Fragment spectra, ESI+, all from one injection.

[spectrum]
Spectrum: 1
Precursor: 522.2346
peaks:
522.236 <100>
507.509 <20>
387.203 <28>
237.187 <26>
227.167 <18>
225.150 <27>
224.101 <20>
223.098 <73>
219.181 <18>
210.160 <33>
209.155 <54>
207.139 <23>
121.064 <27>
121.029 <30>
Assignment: No formula scored well. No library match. Retention 2.1 min.

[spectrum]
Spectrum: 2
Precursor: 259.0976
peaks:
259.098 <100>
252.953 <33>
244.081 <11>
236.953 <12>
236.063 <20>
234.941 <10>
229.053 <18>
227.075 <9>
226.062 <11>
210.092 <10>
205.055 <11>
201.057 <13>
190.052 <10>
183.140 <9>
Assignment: The ion is C15H15O4+. This scan alone may not settle the call. Some main peaks are unassigned, so the spectrum may be mixed. Retention 2.2 min.

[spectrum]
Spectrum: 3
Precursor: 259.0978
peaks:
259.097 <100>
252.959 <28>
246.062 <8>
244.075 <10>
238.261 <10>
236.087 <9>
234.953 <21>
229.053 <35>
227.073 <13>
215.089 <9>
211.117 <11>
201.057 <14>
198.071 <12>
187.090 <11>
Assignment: The ion is C15H15O4+. This scan alone may not settle the call. Some main peaks are unassigned, so the spectrum may be mixed. Retention 2.2 min.

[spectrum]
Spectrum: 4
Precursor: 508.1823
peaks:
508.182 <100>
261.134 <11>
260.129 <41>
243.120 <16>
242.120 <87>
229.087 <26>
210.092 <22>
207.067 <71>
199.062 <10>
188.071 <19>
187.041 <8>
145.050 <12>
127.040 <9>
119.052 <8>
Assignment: C24H30NO11+; most likely C24H29NO11 as [M+H]+. No structure assigned. This scan alone may not settle the call. Retention 2.2 min.
Peak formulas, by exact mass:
508.182 precursor
260.129 C15H18NO3+
243.120 C12H19O5+
229.087 C14H13O3+
210.092 C14H12NO+
188.071 C11H10NO2+
145.050 C6H9O4+
127.040 C6H7O3+

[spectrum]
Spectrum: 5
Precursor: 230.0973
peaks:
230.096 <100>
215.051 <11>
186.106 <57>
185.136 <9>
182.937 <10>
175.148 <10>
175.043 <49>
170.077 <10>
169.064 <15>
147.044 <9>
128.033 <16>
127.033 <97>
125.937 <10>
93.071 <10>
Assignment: The ion is C9H16N3O2S+. Likely class: Carboxylic acids and derivatives. This scan alone may not settle the call. Retention 2.2 min.
Peak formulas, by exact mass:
230.096 precursor
186.106 C8H16N3S+
127.033 C5H7N2S+

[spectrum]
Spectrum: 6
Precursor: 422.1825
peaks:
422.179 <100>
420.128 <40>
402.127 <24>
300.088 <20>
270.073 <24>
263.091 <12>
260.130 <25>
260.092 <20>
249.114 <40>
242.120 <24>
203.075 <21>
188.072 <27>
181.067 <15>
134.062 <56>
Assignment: The ion is C21H28NO8+. This scan alone may not settle the call. Retention 2.3 min.

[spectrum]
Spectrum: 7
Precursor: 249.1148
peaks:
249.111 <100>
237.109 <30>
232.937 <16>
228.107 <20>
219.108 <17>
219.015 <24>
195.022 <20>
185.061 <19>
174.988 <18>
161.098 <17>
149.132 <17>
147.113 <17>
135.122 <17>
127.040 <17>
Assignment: No formula scored well. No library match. Retention 2.3 min.

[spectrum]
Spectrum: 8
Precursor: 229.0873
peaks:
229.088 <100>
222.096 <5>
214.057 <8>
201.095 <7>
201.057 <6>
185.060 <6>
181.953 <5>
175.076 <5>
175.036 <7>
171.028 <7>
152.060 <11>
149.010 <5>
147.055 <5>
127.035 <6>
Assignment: The ion is C14H13O3+. This scan alone may not settle the call. Retention 2.3 min.

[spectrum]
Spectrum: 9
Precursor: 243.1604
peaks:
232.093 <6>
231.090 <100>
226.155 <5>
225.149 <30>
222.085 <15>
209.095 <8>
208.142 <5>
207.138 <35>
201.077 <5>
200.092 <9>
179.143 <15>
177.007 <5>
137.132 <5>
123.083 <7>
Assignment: C13H23O4+; most likely C13H22O4 as [M+H]+. No structure assigned. Some main peaks are unassigned, so the spectrum may be mixed. Retention 2.3 min.

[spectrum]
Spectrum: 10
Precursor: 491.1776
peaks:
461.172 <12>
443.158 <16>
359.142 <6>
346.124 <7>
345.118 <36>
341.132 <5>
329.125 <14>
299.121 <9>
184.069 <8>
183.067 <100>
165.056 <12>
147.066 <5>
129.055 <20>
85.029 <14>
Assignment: The ion is C21H31O13+. Likely class: Organooxygen compounds. Retention 2.3 min.
Peak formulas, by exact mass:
443.158 C20H27O11+
345.118 C15H21O9+
329.125 C15H21O8+
165.056 C9H9O3+
147.066 C6H11O4+
129.055 C6H9O3+
85.029 C4H5O2+

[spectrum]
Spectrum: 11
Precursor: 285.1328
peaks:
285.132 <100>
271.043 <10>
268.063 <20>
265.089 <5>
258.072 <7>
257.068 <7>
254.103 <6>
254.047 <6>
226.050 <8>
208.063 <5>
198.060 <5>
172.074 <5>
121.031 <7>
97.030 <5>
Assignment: Ion formula probably C14H21O6+. Another ion of the same compound would help confirm this. Retention 2.3 min.

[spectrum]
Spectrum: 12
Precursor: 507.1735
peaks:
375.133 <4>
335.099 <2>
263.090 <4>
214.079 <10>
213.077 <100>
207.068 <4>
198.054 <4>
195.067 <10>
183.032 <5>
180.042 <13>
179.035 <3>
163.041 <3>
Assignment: C21H31O14+; most likely C21H30O14 as [M+H]+. No structure assigned. Retention 2.3 min.
Peak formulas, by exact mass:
213.077 C10H13O5+
195.067 C10H11O4+

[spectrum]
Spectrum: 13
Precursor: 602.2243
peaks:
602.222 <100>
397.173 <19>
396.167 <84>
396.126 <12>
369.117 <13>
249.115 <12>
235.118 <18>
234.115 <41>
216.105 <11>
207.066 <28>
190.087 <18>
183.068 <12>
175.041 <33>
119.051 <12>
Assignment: Ion formula probably C30H36NO12+. Retention 2.3 min.
Peak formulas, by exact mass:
602.222 precursor
396.167 C19H26NO8+
396.126 C18H22NO9+
369.117 C17H21O9+
207.066 C11H11O4+
190.087 C11H12NO2+

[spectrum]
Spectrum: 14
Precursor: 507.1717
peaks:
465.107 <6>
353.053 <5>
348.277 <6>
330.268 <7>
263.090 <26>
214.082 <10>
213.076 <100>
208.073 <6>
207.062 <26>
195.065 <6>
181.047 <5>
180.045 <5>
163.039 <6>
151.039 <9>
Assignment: Ion formula probably C21H31O14+. This scan alone may not settle the call. Retention 2.4 min.
Peak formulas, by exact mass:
263.090 C14H15O5+
213.076 C10H13O5+
195.065 C10H11O4+
163.039 C9H7O3+
151.039 C8H7O3+

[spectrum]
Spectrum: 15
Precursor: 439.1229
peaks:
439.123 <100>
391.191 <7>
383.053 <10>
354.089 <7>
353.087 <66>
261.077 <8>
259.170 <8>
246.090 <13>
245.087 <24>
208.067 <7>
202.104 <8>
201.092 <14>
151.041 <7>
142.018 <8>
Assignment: C18H24NaO11+; most likely C18H24O11 as [M+Na]+. No structure assigned. This scan alone may not settle the call. Retention 2.4 min.
Ranked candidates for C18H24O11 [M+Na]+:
COc1cc(C(=O)OCC2OC(OC(C)(C)C(=O)O)C(O)C(O)C2O)ccc1O (in silico) (17%)
none of these (83%)
Peak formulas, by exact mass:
439.123 precursor
353.087 C16H17O9+
261.077 C14H13O5+
245.087 C7H17O9+
201.092 C13H13O2+

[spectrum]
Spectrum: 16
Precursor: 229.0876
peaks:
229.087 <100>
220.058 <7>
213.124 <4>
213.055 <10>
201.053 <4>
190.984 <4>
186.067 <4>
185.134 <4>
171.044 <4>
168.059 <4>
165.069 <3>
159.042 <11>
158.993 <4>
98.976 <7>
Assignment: The ion is C14H13O3+. This scan alone may not settle the call. Retention 2.4 min.

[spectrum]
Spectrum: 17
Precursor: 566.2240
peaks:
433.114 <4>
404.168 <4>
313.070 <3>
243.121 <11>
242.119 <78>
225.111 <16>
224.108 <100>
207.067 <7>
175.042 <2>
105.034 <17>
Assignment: C27H36NO12+; most likely C27H35NO12 as [M+H]+. No structure assigned. Retention 2.4 min.
Peak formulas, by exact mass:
404.168 C21H26NO7+
242.119 C15H16NO2+
224.108 C15H14NO+
207.067 C11H11O4+
105.034 C7H5O+

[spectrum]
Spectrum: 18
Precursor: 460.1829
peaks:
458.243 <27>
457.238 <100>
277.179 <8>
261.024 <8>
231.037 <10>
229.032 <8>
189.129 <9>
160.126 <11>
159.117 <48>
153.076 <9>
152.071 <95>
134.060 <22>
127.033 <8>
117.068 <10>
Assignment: C20H30NO11+; most likely C20H29NO11 as [M+H]+. No structure assigned. This scan alone may not settle the call. Retention 2.4 min.
Peak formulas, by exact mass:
277.179 C17H25O3+
261.024 C9H9O9+
189.129 C13H17O+
159.117 C12H15+
152.071 C8H10NO2+
134.060 C8H8NO+

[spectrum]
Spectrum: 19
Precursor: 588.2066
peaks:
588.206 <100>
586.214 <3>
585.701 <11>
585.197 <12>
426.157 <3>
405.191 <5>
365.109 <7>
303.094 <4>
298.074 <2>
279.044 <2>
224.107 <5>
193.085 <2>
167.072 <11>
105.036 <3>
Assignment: C27H35NNaO12+; most likely C27H35NO12 as [M+Na]+. No structure assigned. Another ion of the same compound would help confirm this. Retention 2.4 min.
Peak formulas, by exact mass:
588.206 precursor
365.109 C14H21O11+
224.107 C15H14NO+
193.085 C11H13O3+

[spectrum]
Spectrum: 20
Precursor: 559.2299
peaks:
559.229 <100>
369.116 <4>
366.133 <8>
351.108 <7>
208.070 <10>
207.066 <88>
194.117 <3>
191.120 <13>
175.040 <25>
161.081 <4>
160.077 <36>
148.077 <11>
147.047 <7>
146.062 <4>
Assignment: C28H35N2O10+; most likely C28H34N2O10 as [M+H]+. No structure assigned. Retention 2.4 min.
Ranked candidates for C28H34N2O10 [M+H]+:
CNCCc1c[nH]c2ccc(OC3OC(COC(=O)C=Cc4cc(OC)c(O)c(OC)c4)C(O)C(O)C3O)cc12 (in silico) (16%)
none of these (84%)
Peak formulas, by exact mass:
559.229 precursor
369.116 C17H21O9+
366.133 C21H20NO5+
351.108 C17H19O8+
207.066 C11H11O4+
175.040 C10H7O3+
160.077 C10H10NO+

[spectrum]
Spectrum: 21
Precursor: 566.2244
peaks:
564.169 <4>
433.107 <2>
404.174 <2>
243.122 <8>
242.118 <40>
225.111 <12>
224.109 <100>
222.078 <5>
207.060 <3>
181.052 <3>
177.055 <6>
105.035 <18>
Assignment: C27H36NO12+; most likely C27H35NO12 as [M+H]+. No structure assigned. Retention 2.4 min.
Peak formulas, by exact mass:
242.118 C15H16NO2+
224.109 C15H14NO+
177.055 C10H9O3+

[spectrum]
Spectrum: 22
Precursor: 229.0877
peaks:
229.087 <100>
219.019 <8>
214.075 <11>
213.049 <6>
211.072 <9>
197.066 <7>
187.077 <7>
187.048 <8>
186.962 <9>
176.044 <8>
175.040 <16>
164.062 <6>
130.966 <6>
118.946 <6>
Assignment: Ion formula probably C14H13O3+. This scan alone may not settle the call. Retention 2.5 min.

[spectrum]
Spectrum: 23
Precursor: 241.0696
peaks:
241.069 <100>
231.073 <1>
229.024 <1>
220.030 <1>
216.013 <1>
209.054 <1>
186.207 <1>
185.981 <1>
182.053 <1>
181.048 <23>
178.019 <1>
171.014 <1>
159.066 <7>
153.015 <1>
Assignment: [M+Na]+ of C9H14O6; a weak lead is triacetin, CC(=O)OCC(COC(C)=O)OC(C)=O or something close to it. This scan alone may not settle the call. Retention 2.5 min.
Ranked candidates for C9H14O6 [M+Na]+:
triacetin, CC(=O)OCC(COC(C)=O)OC(C)=O (35%)
dimethyl 3-acetyloxypentanedioate, COC(=O)CC(CC(=O)OC)OC(C)=O (4%)
none of these (61%)
Peak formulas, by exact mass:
241.069 precursor
159.066 C7H11O4+

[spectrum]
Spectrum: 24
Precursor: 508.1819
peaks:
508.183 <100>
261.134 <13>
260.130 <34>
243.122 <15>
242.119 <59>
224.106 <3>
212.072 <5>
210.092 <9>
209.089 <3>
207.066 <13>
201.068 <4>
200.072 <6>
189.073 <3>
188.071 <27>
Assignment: C24H30NO11+; most likely C24H29NO11 as [M+H]+. No structure assigned. Likely class: Quinolines and derivatives. Retention 2.5 min.
Peak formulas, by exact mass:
508.183 precursor
242.119 C15H16NO2+
224.106 C15H14NO+
210.092 C14H12NO+
207.066 C11H11O4+
200.072 C12H10NO2+
188.071 C11H10NO2+

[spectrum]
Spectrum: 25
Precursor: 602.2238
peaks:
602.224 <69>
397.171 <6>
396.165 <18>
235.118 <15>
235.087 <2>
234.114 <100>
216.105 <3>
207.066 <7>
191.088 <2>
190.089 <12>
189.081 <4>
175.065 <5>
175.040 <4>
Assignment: Ion formula probably C30H36NO12+. Retention 2.5 min.
Peak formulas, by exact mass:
602.224 precursor
396.165 C19H26NO8+
234.114 C13H16NO3+
207.066 C11H11O4+

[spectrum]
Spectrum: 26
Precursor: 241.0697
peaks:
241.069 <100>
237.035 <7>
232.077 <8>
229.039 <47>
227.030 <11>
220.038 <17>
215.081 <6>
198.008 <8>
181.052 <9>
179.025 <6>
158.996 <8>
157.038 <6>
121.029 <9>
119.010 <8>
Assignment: Ion formula probably C9H14NaO6+. This scan alone may not settle the call. Retention 2.5 min.

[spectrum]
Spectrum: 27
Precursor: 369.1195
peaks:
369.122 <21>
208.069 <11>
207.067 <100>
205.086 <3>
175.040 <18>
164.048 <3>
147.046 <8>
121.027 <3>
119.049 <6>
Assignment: The ion is C17H21O9+. This scan alone may not settle the call. Retention 2.5 min.

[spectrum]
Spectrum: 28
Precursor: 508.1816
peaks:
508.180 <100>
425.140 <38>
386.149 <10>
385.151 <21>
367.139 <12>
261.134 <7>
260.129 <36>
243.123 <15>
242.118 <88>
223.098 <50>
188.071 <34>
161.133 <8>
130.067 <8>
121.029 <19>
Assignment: C24H30NO11+; most likely C24H29NO11 as [M+H]+. No structure assigned. This scan alone may not settle the call. Retention 2.6 min.
Peak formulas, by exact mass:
508.180 precursor
425.140 C20H25O10+
385.151 C18H25O9+
367.139 C18H23O8+
260.129 C15H18NO3+
242.118 C15H16NO2+
223.098 C12H15O4+
188.071 C11H10NO2+
161.133 C12H17+
121.029 C7H5O2+

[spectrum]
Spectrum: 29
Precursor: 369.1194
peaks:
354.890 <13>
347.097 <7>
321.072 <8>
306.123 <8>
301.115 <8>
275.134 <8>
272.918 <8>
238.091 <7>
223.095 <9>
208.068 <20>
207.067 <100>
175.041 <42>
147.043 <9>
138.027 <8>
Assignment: C17H21O9+; most likely C17H20O9 as [M+H]+. No structure assigned. Retention 2.6 min.

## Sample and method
Organism: Citrus sinensis
MS platform: maXis 4G
Preparation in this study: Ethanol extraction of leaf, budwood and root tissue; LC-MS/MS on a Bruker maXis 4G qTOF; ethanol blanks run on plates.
Health: Survivor
Genotype: rootstock Swingle
Material: Roots
Strain: Hamlin scion
Disease rating: 1
Setting: orchard grove
Extract: ethanol
Title: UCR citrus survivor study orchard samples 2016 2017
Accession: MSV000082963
